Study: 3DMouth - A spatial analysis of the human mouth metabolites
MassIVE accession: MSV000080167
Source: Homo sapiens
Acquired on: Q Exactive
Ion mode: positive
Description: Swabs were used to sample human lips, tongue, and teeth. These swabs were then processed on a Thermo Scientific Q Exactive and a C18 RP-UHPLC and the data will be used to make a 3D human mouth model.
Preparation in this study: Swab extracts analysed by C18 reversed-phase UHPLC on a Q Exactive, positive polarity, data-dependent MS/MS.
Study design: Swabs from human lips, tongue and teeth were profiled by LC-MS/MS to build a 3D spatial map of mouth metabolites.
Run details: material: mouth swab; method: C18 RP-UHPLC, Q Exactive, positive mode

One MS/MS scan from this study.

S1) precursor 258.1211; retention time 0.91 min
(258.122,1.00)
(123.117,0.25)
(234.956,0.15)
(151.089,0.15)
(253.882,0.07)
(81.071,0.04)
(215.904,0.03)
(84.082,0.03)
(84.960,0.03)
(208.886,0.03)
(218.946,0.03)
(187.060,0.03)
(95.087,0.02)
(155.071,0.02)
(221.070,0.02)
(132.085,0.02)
Ion C12H17N3NaO2+, likely [M+Na]+ of C12H17N3O2; structure open. This ion alone may not settle the call.
Assigned peaks: 258.122 C12H17N3NaO2+ precursor; 151.089 C8H11N2O+ (C4H6NNaO lost); 123.117 C9H15+ (C3H2N3NaO2 lost); 95.087 C7H11+ (C5H6N3NaO2 lost); 84.082 C5H10N+ (C7H7N2NaO2 lost); 81.071 C6H9+ (C6H8N3NaO2 lost)
